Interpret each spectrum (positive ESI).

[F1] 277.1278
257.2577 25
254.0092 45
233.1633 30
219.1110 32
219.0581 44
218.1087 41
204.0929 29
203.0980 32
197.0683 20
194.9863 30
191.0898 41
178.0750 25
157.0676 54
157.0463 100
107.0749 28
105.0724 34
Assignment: Composition C12H21O7+; not identified further. A better scan would help confirm this. Some main peaks are unassigned, so the spectrum may be mixed. tR 4.8 min.

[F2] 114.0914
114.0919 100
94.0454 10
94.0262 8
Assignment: Best ion formula, uncertain: C6H12NO+. A better scan would help confirm this. tR 4.9 min.

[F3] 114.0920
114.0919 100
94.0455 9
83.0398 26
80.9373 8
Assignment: Composition C6H12NO+; not identified further. A better scan would help confirm this. tR 5.0 min.

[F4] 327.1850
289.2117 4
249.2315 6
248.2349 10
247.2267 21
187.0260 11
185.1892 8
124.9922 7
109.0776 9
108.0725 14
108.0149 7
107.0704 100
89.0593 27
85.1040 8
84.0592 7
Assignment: Mass differences fit SO3 to 247.2267. Fragments with one fitting formula: 107.0704 C4H11O3+, 89.0593 C4H9O2+. No confident formula. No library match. tR 5.1 min.

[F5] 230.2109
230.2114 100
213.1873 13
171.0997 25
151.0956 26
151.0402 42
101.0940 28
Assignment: Best ion formula, uncertain: C13H28NO2+. A better scan would help confirm this. tR 5.1 min.

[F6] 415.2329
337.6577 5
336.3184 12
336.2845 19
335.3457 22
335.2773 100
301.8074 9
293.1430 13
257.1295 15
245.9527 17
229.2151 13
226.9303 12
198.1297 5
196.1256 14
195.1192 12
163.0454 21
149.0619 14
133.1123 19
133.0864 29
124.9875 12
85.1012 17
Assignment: Mass differences fit SO3 to 335.2773. Fragments with one fitting formula: 85.1012 C6H13+. No confident formula. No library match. tR 5.2 min.

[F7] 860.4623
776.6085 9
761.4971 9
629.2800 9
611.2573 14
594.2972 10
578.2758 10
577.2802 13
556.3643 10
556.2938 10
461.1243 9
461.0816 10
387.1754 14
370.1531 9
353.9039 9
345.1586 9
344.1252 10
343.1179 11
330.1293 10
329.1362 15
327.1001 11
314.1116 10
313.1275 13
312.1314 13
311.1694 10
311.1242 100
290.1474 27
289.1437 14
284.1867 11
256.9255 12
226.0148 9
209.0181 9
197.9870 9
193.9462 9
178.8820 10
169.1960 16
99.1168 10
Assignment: Best ion formula, uncertain: C42H70NO17+. A better scan would help confirm this. Estimated probability 0.66. tR 5.2 min.
Peak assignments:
m/z 629.2800 C30H45O14+
m/z 611.2573 C26H43O16+
m/z 594.2972 C23H48NO16+
m/z 577.2802 C27H45O13+
m/z 556.2938 C24H46NO13+
m/z 461.1243 C26H21O8+
m/z 387.1754 C29H23O+
m/z 343.1179 C19H19O6+
m/z 330.1293 C25H16N+
m/z 329.1362 C19H21O5+
m/z 327.1001 C22H15O3+
m/z 312.1314 C11H22NO9+
m/z 311.1694 C13H27O8+
m/z 289.1437 C17H21O4+
m/z 284.1867 C15H26NO4+
m/z 197.9870 C3H4NO9+
m/z 169.1960 C12H25+
m/z 99.1168 C7H15+

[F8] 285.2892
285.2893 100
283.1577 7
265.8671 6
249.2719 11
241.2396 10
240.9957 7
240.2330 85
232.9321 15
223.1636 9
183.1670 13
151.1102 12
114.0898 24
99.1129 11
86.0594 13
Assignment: Ion C17H37N2O+, likely [M+H]+ of C17H36N2O; structure open. A better scan would help confirm this. Estimated probability 0.89. tR 5.2 min.
Peak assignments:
m/z 285.2893 C17H37N2O+ (precursor)
m/z 240.2330 C15H30NO+ (loss of C2H7N)
m/z 151.1102 C10H15O+ (loss of C7H22N2)
m/z 86.0594 C4H8NO+ (loss of C13H29N)

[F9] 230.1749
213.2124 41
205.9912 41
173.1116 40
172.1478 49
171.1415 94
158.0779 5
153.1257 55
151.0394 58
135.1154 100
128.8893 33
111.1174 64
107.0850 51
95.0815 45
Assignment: Best ion formula, uncertain: C12H24NO3+. tR 5.3 min.

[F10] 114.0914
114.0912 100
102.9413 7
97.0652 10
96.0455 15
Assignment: Composition C6H12NO+; not identified further. tR 5.3 min.

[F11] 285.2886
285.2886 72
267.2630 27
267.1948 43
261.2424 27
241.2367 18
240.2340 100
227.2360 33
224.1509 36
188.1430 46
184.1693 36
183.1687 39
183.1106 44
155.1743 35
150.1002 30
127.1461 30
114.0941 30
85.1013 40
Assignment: Composition C17H37N2O+; not identified further. A better scan would help confirm this. Some main peaks are unassigned, so the spectrum may be mixed. tR 5.3 min.

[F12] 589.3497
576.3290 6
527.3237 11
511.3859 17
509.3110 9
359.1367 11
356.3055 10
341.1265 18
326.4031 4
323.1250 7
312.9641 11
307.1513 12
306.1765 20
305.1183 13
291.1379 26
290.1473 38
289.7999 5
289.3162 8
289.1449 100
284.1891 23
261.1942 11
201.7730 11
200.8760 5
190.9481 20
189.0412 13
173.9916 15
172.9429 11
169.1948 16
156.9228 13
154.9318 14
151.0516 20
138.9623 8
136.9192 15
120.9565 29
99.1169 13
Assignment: Fragments with one fitting formula: 169.1948 C12H25+, 99.1169 C7H15+. No confident formula. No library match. tR 5.3 min.

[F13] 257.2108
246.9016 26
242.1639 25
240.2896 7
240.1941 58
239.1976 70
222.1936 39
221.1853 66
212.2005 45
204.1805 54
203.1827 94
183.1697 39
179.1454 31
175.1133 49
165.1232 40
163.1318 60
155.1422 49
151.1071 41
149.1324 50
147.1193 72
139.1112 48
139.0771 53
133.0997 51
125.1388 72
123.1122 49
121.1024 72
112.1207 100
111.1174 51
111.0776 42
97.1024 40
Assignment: Best ion formula, uncertain: C15H29O3+. Some main peaks are unassigned, so the spectrum may be mixed. tR 5.3 min.

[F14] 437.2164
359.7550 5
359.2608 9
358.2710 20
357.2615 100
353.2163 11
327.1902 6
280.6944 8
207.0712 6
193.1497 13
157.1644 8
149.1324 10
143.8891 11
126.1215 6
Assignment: Mass differences fit SO3 to 357.2615. Fragments with one fitting formula: 149.1324 C11H17+. No confident formula. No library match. tR 5.4 min.

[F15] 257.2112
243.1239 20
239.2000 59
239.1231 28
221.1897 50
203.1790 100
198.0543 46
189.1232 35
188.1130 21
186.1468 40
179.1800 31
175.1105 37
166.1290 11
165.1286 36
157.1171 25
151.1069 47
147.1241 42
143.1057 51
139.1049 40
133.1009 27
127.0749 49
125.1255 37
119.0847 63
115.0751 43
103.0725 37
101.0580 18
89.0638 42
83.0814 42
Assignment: Best ion formula, uncertain: C15H29O3+. tR 5.4 min.

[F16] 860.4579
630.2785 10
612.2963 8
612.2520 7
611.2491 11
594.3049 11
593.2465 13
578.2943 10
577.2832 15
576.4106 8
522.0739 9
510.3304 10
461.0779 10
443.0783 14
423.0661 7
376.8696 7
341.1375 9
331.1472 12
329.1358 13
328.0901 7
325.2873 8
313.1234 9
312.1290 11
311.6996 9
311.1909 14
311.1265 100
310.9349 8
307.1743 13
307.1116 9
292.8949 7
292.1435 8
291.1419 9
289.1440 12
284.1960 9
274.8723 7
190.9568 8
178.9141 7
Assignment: Best ion formula, uncertain: C42H70NO17+. A better scan would help confirm this. Estimated probability 0.53. tR 5.4 min.
Peak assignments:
m/z 630.2785 C29H44NO14+
m/z 612.2963 C30H46NO12+
m/z 612.2520 C25H42NO16+
m/z 611.2491 C26H43O16+
m/z 593.2465 C26H41O15+
m/z 578.2943 C30H44NO10+
m/z 577.2832 C27H45O13+
m/z 576.4106 C30H58NO9+
m/z 522.0739 C18H20NO17+
m/z 510.3304 C24H48NO10+
m/z 341.1375 C20H21O5+
m/z 331.1472 C26H19+
m/z 329.1358 C19H21O5+
m/z 328.0901 C10H18NO11+
m/z 325.2873 C24H37+
m/z 313.1234 C22H17O2+
m/z 311.1265 C19H19O4+
m/z 310.9349 C3H3O17+
m/z 307.1743 C14H27O7+
m/z 307.1116 C23H15O+
m/z 291.1419 C13H23O7+
m/z 289.1440 C17H21O4+

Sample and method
Species named by the depositors: Homo sapiens
MS platform: maXis
Preparation in this study: Products extracted in 50:50 ethanol/water, dried, resuspended with internal standards (fluconazole, amitriptyline); UPLC C18 column, maXis Q-TOF, positive ESI, data-dependent MS/MS, m/z 80-2000.
Material: personal beauty product
Method: UPLC-Q-TOF maXis positive mode
Title: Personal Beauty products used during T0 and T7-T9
